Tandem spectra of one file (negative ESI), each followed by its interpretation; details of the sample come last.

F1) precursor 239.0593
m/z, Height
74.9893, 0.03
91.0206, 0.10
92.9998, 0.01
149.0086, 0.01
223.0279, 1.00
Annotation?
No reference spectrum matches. Candidate ion formulas, none certain: C11H12ClN2O2- 0.82. If right, neutral C11H13ClN2O2, [M-H]-. Retention 2.5 min.

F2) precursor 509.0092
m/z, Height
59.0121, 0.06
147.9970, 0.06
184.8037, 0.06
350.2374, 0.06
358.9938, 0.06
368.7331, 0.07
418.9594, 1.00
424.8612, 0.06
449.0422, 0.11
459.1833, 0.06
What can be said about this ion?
Reads as inorganic or metal-containing ion. A better scan would help confirm this. Retention 2.5 min.

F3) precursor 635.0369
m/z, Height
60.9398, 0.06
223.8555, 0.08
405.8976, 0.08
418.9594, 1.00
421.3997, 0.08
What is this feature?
Reads as inorganic or metal-containing ion. Retention 2.5 min.

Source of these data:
Sample origin: Homo sapiens
Mass spectrometer: Thermo Scientific Q Exactive Orbitrap
Material: cerebrospinal fluid
Method: lipidomics negative mode
Clinical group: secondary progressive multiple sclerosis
Time: run-in start (before transplantation)
Treatment: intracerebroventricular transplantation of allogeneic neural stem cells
This injection: time group: START
Title: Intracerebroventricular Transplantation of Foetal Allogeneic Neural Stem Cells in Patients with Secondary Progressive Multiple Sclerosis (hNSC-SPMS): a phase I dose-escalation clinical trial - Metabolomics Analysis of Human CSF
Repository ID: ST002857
